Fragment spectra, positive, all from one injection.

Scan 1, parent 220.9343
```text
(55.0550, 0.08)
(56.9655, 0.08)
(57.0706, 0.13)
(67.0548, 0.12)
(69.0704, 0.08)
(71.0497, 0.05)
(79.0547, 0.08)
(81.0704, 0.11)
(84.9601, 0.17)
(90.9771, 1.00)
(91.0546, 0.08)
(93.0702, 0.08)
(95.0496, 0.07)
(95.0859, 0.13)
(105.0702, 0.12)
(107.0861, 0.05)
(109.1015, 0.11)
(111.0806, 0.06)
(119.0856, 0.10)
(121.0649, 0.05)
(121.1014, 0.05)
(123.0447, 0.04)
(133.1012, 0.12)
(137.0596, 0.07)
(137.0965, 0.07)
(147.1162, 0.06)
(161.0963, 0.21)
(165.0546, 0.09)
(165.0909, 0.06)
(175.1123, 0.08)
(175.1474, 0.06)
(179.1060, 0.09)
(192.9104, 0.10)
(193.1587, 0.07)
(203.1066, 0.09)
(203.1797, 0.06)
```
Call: Likely inorganic or metal-containing ion. A better scan would help confirm this. Elutes at 0.3 min.

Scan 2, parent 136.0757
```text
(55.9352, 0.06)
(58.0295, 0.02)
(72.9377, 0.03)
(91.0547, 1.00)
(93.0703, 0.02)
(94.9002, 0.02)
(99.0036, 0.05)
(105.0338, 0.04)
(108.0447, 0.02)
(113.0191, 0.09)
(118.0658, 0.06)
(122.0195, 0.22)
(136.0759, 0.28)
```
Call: The ion is C8H10NO+. Likely class: Benzene and substituted derivatives. A better scan would help confirm this. Elutes at 0.3 min.
Annotated peaks: 91.0547 C7H7+ (CH3NO lost); 105.0338 C7H5O+ (CH5N lost); 118.0658 C8H8N+ (H2O lost); 136.0759 C8H10NO+ precursor

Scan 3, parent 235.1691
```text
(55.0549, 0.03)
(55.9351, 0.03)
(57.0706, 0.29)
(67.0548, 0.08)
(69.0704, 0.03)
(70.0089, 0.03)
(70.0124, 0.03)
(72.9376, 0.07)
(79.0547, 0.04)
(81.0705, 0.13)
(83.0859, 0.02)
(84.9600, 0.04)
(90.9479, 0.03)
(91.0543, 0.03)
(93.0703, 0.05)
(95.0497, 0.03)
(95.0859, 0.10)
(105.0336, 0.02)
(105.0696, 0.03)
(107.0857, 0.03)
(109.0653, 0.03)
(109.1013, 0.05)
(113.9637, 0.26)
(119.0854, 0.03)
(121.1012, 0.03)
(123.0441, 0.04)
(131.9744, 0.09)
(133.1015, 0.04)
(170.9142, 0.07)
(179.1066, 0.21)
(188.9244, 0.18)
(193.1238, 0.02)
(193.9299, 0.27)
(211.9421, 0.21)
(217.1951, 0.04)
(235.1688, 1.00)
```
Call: Ion C15H23O2+, likely [M+H]+ of C15H22O2; structure open. Elutes at 0.3 min.

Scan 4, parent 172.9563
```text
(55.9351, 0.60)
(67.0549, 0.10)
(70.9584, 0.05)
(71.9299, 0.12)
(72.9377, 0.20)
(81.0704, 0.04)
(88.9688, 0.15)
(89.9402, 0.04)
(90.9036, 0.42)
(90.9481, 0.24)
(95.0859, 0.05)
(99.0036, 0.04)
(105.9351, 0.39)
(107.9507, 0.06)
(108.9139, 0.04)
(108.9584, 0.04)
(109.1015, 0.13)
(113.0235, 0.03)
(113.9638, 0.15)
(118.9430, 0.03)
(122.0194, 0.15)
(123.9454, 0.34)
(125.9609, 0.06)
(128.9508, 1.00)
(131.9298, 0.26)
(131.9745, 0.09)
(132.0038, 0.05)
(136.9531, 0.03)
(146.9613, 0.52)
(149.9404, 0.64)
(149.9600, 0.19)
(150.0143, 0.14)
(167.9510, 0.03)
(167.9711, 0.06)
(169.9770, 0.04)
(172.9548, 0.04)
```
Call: Likely inorganic or metal-containing ion. Elutes at 0.4 min.

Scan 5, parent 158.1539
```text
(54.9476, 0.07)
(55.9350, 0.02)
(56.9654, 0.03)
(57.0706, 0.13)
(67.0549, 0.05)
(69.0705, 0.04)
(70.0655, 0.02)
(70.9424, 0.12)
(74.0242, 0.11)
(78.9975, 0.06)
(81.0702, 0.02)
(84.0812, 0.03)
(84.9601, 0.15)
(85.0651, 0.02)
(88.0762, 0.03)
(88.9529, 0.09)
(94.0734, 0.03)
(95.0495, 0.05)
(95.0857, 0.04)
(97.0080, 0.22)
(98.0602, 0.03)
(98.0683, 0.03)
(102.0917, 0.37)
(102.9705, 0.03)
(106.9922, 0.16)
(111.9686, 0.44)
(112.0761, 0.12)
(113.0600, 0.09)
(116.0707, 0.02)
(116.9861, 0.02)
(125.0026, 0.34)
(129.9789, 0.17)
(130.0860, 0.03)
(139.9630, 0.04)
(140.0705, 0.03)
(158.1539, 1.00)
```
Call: Tentative composition C9H20NO+. Some main peaks are unassigned, so the spectrum may be mixed. Elutes at 0.4 min.

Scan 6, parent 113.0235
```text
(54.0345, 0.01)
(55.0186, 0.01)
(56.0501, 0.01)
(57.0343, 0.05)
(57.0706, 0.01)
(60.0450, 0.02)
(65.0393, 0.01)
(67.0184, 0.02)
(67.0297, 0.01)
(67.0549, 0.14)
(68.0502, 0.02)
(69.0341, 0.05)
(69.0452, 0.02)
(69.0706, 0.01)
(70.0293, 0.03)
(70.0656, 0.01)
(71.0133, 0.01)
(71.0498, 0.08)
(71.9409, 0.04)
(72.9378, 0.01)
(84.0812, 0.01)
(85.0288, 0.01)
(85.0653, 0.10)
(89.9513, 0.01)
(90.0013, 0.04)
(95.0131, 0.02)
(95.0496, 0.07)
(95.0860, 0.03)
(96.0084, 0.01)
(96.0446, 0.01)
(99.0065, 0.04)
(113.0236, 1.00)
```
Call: Ion C5H5O3+, likely [M+H]+ of C5H4O3; structure open. Elutes at 0.5 min.

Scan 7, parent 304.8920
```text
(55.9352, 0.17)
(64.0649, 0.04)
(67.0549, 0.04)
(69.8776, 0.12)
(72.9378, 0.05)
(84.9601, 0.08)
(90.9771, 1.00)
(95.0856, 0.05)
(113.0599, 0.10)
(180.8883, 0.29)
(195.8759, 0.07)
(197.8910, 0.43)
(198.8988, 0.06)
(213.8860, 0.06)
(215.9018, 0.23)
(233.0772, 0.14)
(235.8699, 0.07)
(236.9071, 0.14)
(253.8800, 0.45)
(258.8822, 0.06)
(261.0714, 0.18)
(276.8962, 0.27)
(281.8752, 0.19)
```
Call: Likely inorganic or metal-containing ion. Elutes at 0.5 min.

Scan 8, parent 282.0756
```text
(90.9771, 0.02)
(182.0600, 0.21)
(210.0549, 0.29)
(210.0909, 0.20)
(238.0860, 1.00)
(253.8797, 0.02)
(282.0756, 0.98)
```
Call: Ion C16H12NO4+, likely [M+H]+ of C16H11NO4; structure open. Elutes at 0.5 min.
Annotated peaks: 182.0600 C12H8NO+; 210.0549 C13H8NO2+ (C3H4O2 lost); 238.0860 C15H12NO2+ (CO2 lost); 282.0756 C16H12NO4+ precursor

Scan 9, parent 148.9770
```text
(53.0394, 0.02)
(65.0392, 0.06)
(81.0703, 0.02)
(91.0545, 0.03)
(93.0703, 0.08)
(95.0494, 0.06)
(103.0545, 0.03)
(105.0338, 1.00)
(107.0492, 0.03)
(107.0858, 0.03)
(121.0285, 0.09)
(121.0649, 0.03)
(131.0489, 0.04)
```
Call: Unassigned. Elutes at 0.7 min.

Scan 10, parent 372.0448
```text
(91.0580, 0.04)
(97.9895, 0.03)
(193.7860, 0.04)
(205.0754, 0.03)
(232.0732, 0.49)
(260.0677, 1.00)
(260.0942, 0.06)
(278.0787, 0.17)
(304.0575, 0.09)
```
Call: Ranked ion formulas (unconfirmed): C12H16NNaO9P+ 0.73. Top candidate: [M+Na]+ of C12H16NO9P. Elutes at 0.7 min.

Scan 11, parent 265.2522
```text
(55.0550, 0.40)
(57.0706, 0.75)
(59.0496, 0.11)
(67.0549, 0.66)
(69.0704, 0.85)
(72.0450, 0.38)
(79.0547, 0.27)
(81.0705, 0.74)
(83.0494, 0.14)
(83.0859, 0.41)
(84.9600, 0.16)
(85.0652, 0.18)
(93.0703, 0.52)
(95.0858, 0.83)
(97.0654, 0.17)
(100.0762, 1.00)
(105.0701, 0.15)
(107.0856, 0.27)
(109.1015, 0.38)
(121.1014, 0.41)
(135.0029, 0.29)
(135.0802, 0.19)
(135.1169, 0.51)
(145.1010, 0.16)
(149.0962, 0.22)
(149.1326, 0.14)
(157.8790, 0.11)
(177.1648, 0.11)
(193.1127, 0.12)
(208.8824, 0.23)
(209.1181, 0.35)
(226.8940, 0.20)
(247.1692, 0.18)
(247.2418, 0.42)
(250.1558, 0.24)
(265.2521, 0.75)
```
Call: The ion is C18H33O+. Elutes at 0.9 min.
Annotated peaks: 55.0550 C4H7+; 57.0706 C4H9+; 59.0496 C3H7O+; 67.0549 C5H7+; 69.0704 C5H9+; 79.0547 C6H7+; 81.0705 C6H9+; 83.0494 C5H7O+; 83.0859 C6H11+; 85.0652 C5H9O+; 93.0703 C7H9+; 95.0858 C7H11+; 97.0654 C6H9O+; 105.0701 C8H9+; 107.0856 C8H11+; 109.1015 C8H13+; 121.1014 C9H13+; 135.1169 C10H15+; 149.1326 C11H17+; 177.1648 C13H21+ (C5H12O lost); 247.2418 C18H31+ (H2O lost); 265.2521 C18H33O+ precursor

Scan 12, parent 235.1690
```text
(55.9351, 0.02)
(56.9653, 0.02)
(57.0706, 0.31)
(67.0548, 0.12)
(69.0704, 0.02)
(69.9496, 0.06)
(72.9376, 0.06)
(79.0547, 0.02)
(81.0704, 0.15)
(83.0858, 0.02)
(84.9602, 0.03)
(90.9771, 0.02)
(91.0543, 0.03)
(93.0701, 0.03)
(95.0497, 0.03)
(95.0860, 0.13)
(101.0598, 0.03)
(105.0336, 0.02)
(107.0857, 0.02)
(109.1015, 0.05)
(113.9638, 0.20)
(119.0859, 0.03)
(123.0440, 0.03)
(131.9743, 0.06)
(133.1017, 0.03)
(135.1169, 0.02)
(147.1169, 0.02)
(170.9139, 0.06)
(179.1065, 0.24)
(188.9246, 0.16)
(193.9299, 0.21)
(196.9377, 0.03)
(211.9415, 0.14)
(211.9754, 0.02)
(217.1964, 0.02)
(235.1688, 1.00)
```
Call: Ion C15H23O2+, likely [M+H]+ of C15H22O2; structure open. Elutes at 1.0 min.
Possible structures for C15H22O2 [M+H]+ (probability): 3,5-Ditert-butyl-4-hydroxybenzaldehyde, CC(C)(C)c1cc(C=O)cc(C(C)(C)C)c1O, p=13%; 3,5-Di-tert-butylsalicylaldehyde, CC(C)(C)c1cc(C=O)c(O)c(C(C)(C)C)c1, p=13%; 3,5-Di-tert-butylbenzoic acid, CC(C)(C)c1cc(C(=O)O)cc(C(C)(C)C)c1, p=6%; none of these, p=68%
Annotated peaks: 57.0706 C4H9+; 67.0548 C5H7+; 69.0704 C5H9+; 79.0547 C6H7+; 81.0704 C6H9+; 83.0858 C6H11+; 91.0543 C7H7+; 93.0701 C7H9+; 95.0497 C6H7O+; 95.0860 C7H11+; 101.0598 C5H9O2+; 105.0336 C7H5O+; 107.0857 C8H11+; 109.1015 C8H13+; 119.0859 C9H11+; 123.0440 C7H7O2+; 133.1017 C10H13+; 135.1169 C10H15+; 147.1169 C11H15+ (C4H8O2 lost); 179.1065 C11H15O2+ (C4H8 lost); 235.1688 C15H23O2+ precursor

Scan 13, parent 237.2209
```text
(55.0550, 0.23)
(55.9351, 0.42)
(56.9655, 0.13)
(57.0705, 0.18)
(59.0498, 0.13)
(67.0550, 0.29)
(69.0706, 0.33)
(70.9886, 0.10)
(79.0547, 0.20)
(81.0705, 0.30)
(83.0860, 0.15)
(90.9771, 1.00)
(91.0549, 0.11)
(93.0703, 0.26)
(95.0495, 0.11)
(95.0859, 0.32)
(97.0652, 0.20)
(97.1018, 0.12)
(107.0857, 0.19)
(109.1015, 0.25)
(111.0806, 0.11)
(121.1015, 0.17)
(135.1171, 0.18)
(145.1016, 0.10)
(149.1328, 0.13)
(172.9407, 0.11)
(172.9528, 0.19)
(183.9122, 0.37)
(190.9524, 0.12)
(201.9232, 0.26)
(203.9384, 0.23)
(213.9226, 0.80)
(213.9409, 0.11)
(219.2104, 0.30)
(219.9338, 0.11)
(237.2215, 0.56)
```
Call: The ion is C16H29O+. Elutes at 1.1 min.
Annotated peaks: 55.0550 C4H7+; 57.0705 C4H9+; 59.0498 C3H7O+; 67.0550 C5H7+; 69.0706 C5H9+; 79.0547 C6H7+; 81.0705 C6H9+; 83.0860 C6H11+; 91.0549 C7H7+; 93.0703 C7H9+; 95.0495 C6H7O+; 95.0859 C7H11+; 97.0652 C6H9O+; 97.1018 C7H13+; 107.0857 C8H11+; 109.1015 C8H13+; 111.0806 C7H11O+; 121.1015 C9H13+; 135.1171 C10H15+; 149.1328 C11H17+ (C5H12O lost); 219.2104 C16H27+ (H2O lost); 237.2215 C16H29O+ precursor

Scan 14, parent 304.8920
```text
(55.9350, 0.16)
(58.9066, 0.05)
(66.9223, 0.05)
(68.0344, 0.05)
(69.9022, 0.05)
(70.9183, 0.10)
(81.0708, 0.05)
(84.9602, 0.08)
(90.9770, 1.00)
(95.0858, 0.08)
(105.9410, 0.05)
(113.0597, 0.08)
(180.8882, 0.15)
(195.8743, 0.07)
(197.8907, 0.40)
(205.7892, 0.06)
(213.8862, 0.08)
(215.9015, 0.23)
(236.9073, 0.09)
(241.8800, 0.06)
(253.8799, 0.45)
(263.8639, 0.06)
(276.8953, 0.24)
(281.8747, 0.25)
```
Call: Likely inorganic or metal-containing ion. Elutes at 1.1 min.

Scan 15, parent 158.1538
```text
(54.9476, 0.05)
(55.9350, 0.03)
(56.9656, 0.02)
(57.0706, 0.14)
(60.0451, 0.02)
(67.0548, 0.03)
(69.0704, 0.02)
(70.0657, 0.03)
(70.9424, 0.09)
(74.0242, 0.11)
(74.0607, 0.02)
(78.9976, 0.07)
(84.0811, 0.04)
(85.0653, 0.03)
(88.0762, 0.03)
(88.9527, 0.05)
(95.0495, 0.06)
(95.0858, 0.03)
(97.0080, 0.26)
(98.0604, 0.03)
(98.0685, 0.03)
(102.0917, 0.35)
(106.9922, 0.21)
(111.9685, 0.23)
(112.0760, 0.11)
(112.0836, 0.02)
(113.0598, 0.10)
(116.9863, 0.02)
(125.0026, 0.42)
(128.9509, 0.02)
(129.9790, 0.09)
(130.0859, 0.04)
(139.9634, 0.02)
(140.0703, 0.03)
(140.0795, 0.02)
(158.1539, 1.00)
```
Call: Tentative composition C9H20NO+. Elutes at 1.2 min.

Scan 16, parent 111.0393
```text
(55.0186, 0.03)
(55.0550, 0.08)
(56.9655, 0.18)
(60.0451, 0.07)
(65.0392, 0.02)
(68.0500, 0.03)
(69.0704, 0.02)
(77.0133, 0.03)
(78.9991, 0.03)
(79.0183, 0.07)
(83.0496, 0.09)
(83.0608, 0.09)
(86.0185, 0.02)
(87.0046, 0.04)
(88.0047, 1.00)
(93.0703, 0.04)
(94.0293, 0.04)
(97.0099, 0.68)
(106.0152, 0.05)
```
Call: Fragments with one fitting formula: 60.0451 C2H6NO+. Elutes at 1.3 min.

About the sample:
MS platform: Q Exactive Plus
Preparation in this study: Tissue homogenized in water, then 50% methanol; pellet extracted with dichloromethane:methanol 3:1; extracts combined. Thermo Vanquish UHPLC, Kinetex C8 column, Q Exactive Plus, positive mode MS/MS.
Study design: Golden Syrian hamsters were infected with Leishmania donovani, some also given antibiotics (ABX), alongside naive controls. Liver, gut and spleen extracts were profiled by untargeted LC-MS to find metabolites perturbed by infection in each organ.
Run type: standard
Method: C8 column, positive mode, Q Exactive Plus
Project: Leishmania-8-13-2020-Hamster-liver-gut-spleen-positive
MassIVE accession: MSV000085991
